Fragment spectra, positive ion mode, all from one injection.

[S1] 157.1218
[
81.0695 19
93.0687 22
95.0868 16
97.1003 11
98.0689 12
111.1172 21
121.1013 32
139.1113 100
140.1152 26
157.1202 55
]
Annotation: Mass differences fit H2O to 139.1113, 2 H2O to 121.1013, CH2O2 to 111.1172, C2H4O2 to 97.1003. Tentative formulas, best first: C9H17O2+ (score 0.93, explains 56%). If right, neutral C9H16O2, [M+H]+. Under C9H17O2+: fragments: 139.1113 C9H15O+, 121.1013 C9H13+, 111.1172 C8H15+, 97.1003 C7H13+, 95.0868 C7H11+, 93.0687 C7H9+, 81.0695 C6H9+. tR 221 s.

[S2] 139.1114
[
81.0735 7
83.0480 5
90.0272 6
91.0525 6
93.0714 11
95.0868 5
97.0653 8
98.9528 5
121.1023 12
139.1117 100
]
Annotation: Ion formula C9H15O+; adduct and structure open. tR 221 s.

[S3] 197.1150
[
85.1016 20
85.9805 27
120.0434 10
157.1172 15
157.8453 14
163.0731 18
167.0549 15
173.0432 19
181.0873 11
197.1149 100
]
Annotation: Tentative composition C9H18NaO3+. This ion alone may not settle the call. tR 222 s.

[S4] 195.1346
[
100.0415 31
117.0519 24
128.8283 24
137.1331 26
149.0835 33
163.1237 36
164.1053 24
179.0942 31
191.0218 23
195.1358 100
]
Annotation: Tentative composition C10H20NaO2+. This ion alone may not settle the call. Much of the strong signal is not assigned to this ion. tR 225 s.

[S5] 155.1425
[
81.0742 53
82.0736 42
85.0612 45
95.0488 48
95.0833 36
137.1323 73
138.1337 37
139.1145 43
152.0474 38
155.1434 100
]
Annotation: [M+H]+ of C10H18O; best candidate, uncertain: isopulegol, C=C(C)C1CCC(C)CC1O. Much of the strong signal is not assigned to this ion. tR 227 s.

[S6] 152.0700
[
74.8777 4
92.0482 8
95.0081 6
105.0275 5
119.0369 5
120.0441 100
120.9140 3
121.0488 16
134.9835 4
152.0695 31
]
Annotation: Ion formula C8H10NO2+; adduct and structure open. A better scan would help confirm this. (p = 0.98). tR 230 s.
Peak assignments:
- 92.0482 = C6H6N+ loss of C2H4O2
- 120.0441 = C7H6NO+ loss of CH4O
- 152.0695 = C8H10NO2+ precursor

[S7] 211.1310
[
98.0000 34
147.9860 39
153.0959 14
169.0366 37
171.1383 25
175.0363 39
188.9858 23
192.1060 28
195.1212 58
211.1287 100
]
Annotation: Ion formula C10H20NaO3+; adduct and structure open. This ion alone may not settle the call. Much of the strong signal is not assigned to this ion. tR 252 s.

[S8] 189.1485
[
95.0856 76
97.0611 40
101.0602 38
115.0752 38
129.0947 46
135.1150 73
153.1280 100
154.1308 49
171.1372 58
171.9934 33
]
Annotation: Likely formula C10H20O3 ([M+H]+, ion C10H21O3+). tR 252 s.

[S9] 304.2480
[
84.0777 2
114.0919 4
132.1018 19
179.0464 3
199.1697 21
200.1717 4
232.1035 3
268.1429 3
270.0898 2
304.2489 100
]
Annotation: Likely formula C16H33NO4 ([M+H]+, ion C16H34NO4+). Likely class: Fatty Acyls. A better scan would help confirm this. (p = 0.84). tR 267 s.
Possible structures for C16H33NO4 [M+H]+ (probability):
- 2-[bis(2-hydroxyethyl)amino]ethyl decanoate, CCCCCCCCCC(=O)OCCN(CCO)CCO, p=0.29
- other, p=0.71
Peak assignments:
- 114.0919 = C6H12NO+
- 132.1018 = C6H14NO2+
- 199.1697 = C12H23O2+
- 304.2489 = C16H34NO4+ precursor

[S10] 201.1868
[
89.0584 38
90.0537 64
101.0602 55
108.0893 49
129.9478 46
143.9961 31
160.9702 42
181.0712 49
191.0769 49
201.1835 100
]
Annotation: Tentative composition C12H25O2+. A better scan would help confirm this. Much of the strong signal is not assigned to this ion. tR 272 s.

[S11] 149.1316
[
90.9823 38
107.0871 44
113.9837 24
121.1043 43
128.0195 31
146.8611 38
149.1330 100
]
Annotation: Tentative composition C11H17+. This ion alone may not settle the call. Much of the strong signal is not assigned to this ion. tR 280 s.

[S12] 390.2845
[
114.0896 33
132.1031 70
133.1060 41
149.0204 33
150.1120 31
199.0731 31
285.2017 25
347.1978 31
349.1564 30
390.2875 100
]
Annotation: Small ions: 150.1120 C6H16NO3+, 132.1031 C6H14NO2+. tR 284 s.

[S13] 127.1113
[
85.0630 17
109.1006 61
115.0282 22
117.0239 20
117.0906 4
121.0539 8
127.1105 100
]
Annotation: Tentative composition C8H15O+. tR 287 s.

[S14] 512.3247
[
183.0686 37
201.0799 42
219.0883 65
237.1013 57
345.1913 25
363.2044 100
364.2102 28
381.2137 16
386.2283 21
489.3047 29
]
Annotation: Tentative formulas, best first: C27H46NO8+ (score 0.17, explains 71%). tR 287 s.

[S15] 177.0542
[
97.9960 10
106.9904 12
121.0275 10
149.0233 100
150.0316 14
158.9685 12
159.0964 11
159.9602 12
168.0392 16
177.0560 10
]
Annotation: Tentative composition C10H9O3+. (p = 0.64). tR 291 s.
Possible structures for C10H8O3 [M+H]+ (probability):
- spiro[1,3-benzodioxine-2,1'-cyclopropane]-4-one, O=C1OC2(CC2)Oc2ccccc21, p=0.12
- other, p=0.88
Peak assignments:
- 121.0275 = C7H5O2+ loss of C3H4O
- 149.0233 = C8H5O3+ loss of C2H4
- 177.0560 = C10H9O3+ precursor

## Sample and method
Source given for the study: Homo sapiens
Instrument: maXis
Preparation in this study: Products extracted in 50:50 ethanol/water, dried, resuspended with internal standards (fluconazole, amitriptyline); UPLC C18 column, maXis Q-TOF, positive ESI, data-dependent MS/MS, m/z 80-2000.
Method: UPLC-Q-TOF maXis positive mode
Material: personal beauty product
Data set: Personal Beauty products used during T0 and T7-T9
